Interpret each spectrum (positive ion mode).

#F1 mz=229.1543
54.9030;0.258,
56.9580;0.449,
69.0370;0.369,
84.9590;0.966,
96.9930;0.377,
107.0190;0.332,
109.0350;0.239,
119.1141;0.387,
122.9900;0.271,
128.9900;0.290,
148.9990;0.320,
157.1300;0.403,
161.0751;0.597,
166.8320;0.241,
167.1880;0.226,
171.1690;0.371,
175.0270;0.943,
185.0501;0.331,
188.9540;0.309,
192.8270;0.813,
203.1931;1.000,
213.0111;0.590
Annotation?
Ion formula probably C11H21N2O3+. A better scan would help confirm this. Some main peaks are unassigned, so the spectrum may be mixed. Eluted at 5.0 min.

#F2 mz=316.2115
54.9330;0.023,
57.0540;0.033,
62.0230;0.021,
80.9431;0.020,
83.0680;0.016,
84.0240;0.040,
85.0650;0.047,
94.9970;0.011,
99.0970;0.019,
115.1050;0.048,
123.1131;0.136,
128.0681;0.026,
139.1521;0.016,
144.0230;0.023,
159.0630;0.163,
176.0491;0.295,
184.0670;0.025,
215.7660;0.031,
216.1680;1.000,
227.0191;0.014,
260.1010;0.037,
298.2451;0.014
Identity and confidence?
The ion is C16H30NO5+. A better scan would help confirm this. Some main peaks are unassigned, so the spectrum may be mixed. Eluted at 5.0 min.

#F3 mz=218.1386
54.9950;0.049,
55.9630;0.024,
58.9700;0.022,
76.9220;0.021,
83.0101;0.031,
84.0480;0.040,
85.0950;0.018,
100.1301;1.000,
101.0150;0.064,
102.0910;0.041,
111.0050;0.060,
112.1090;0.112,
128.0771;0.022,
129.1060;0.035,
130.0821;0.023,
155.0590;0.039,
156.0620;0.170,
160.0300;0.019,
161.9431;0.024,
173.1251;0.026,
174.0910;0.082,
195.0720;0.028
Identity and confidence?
Ion formula probably C10H20NO4+. Some main peaks are unassigned, so the spectrum may be mixed. Eluted at 5.0 min.

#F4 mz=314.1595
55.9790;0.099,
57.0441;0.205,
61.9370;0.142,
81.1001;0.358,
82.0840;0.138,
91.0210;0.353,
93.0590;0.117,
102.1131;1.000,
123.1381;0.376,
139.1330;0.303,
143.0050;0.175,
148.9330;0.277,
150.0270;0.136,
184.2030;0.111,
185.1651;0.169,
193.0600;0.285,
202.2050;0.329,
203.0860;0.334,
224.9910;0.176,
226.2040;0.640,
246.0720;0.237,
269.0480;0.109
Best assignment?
Ion formula probably C15H24NO6+. A better scan would help confirm this. Some main peaks are unassigned, so the spectrum may be mixed. Eluted at 5.0 min.

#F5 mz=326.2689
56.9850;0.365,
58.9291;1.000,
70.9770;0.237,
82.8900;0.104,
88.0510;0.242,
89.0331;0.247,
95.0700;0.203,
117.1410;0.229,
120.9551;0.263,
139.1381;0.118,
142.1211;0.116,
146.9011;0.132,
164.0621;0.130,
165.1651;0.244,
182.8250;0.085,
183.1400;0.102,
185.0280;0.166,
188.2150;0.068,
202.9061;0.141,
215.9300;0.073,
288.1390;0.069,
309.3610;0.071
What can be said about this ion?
Ion formula probably C19H36NO3+. Some main peaks are unassigned, so the spectrum may be mixed. Eluted at 5.0 min.

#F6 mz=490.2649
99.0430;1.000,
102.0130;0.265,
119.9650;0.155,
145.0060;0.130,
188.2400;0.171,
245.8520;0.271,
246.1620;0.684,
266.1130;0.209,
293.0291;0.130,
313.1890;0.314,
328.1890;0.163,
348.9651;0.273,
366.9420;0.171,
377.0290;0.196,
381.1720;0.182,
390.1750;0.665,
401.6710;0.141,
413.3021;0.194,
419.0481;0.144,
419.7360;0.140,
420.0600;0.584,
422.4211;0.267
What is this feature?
Ion formula probably C23H40NO10+. Eluted at 5.0 min.

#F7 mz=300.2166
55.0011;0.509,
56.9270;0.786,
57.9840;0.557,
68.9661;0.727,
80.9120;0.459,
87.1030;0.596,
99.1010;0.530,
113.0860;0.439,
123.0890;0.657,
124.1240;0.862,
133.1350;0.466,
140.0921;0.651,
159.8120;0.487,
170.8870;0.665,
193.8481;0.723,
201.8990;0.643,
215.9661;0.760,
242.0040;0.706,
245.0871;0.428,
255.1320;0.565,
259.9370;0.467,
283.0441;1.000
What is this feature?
Ion formula probably C16H30NO4+. A better scan would help confirm this. Some main peaks are unassigned, so the spectrum may be mixed. Eluted at 5.0 min.

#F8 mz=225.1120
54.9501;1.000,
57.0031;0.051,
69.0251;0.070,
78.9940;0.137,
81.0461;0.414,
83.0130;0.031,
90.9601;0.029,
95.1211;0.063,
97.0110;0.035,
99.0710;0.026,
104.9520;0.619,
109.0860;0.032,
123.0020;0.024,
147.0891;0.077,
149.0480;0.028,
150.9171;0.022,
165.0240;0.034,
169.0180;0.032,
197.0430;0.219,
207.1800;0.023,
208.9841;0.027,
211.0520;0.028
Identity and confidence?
The ion is C12H17O4+. A better scan would help confirm this. Some main peaks are unassigned, so the spectrum may be mixed. Eluted at 5.0 min.

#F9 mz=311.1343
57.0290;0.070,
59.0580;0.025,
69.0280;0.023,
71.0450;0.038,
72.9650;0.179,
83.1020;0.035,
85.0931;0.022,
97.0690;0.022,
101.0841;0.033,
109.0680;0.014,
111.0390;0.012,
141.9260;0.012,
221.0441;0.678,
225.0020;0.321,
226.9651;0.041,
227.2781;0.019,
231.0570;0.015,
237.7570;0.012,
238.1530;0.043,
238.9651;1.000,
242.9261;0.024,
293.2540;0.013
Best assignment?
Likely siloxane background ion. A better scan would help confirm this. Eluted at 5.0 min.

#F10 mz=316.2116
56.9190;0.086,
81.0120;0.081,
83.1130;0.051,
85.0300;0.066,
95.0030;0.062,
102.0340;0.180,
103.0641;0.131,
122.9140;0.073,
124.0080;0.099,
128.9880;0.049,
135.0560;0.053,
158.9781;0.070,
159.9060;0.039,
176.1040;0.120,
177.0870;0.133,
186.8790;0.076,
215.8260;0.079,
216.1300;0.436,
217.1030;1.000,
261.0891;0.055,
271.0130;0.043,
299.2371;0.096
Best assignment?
The ion is C16H30NO5+. A better scan would help confirm this. Some main peaks are unassigned, so the spectrum may be mixed. Eluted at 5.0 min.

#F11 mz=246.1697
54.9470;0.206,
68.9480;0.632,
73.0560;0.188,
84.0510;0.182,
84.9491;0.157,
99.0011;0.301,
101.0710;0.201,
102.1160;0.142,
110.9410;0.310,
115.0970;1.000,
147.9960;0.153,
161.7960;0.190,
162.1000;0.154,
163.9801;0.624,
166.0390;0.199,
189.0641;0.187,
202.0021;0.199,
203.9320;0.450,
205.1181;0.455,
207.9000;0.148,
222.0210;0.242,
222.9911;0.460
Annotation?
Ion formula probably C12H24NO4+. A better scan would help confirm this. Some main peaks are unassigned, so the spectrum may be mixed. Eluted at 5.0 min.

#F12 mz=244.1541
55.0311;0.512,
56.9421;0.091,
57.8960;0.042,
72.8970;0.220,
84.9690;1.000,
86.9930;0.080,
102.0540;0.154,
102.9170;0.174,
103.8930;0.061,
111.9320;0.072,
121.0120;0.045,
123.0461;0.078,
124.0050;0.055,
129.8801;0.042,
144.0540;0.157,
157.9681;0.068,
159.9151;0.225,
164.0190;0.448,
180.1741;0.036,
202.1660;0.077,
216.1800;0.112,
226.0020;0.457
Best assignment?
The ion is C12H22NO4+. A better scan would help confirm this. Some main peaks are unassigned, so the spectrum may be mixed. Eluted at 5.0 min.

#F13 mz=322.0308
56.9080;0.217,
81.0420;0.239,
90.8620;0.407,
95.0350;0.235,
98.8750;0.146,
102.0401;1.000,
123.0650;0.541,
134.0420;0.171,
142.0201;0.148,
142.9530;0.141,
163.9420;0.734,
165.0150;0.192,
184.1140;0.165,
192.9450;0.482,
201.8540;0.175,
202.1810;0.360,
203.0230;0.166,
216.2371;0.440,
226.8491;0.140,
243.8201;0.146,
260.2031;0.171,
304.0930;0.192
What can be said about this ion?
Unassigned. Eluted at 5.0 min.

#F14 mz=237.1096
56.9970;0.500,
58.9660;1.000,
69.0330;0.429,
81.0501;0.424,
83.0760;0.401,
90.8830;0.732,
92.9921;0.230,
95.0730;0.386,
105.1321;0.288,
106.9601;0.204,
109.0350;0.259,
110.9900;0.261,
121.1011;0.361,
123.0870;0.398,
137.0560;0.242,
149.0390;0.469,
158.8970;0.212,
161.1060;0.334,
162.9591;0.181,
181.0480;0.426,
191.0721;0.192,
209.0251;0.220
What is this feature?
Ion formula probably C11H18NaO4+. Some main peaks are unassigned, so the spectrum may be mixed. Eluted at 5.0 min.

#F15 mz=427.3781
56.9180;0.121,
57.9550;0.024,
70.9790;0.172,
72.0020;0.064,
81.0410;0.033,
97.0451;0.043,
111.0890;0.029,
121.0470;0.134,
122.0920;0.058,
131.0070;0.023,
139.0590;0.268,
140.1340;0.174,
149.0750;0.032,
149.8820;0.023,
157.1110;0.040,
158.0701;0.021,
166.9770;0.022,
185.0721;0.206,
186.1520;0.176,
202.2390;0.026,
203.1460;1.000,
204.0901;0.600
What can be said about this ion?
The ion is C26H51O4+. A better scan would help confirm this. Some main peaks are unassigned, so the spectrum may be mixed. Eluted at 5.1 min.

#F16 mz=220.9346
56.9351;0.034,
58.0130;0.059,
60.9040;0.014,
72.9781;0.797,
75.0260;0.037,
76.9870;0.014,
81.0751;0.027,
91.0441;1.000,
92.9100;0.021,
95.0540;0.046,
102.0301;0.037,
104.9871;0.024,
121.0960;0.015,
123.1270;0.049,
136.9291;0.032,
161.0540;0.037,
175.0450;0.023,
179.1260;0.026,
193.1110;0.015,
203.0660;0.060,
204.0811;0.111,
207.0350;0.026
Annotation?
Likely siloxane background ion. A better scan would help confirm this. Eluted at 5.1 min.

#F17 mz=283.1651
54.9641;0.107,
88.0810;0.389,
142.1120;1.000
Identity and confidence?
Ion formula probably C14H23N2O4+. A better scan would help confirm this. Some main peaks are unassigned, so the spectrum may be mixed. Eluted at 5.1 min.

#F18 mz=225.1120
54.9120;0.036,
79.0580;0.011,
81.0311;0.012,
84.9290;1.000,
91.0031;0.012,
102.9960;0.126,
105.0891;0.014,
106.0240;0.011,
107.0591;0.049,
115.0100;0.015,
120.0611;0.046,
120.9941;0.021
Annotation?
The ion is C12H17O4+. A better scan would help confirm this. Some main peaks are unassigned, so the spectrum may be mixed. Eluted at 5.1 min.

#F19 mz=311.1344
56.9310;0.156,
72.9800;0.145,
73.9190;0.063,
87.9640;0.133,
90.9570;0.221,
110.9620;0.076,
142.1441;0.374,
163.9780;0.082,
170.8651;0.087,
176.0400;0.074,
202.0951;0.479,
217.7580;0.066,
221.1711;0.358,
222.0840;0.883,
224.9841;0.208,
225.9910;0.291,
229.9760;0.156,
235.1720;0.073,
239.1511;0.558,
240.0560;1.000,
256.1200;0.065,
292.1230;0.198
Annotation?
Likely siloxane background ion. A better scan would help confirm this. Eluted at 5.1 min.

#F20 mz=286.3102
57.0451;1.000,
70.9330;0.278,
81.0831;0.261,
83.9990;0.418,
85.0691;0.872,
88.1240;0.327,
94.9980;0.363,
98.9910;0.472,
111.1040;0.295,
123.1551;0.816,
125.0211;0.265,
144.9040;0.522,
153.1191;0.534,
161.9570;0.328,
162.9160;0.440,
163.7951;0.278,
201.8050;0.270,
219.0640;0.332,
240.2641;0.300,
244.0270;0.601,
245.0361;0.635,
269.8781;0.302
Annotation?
Unknown. Eluted at 5.1 min.

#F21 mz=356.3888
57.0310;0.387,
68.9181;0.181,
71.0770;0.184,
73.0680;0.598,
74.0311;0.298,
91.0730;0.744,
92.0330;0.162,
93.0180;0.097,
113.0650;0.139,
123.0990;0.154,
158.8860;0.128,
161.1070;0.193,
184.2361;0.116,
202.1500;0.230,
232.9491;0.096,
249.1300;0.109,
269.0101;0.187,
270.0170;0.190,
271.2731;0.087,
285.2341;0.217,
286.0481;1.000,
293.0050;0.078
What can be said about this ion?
No annotation. Eluted at 5.1 min.

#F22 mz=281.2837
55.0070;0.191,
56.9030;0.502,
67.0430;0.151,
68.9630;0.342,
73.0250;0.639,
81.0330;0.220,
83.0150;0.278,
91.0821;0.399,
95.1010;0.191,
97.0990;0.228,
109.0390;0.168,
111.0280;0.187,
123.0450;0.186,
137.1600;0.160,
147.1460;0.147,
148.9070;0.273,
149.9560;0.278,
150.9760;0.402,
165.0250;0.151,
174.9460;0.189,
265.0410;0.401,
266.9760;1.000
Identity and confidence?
Not annotated. Eluted at 5.1 min.

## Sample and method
Species: Homo sapiens
Mass spectrometer: Orbitrap Eclipse
Study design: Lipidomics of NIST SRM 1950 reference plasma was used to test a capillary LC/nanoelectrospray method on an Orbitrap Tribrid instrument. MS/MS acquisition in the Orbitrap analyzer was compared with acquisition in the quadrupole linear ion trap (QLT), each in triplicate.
Method: MS/MS in quadrupole linear ion trap
Material: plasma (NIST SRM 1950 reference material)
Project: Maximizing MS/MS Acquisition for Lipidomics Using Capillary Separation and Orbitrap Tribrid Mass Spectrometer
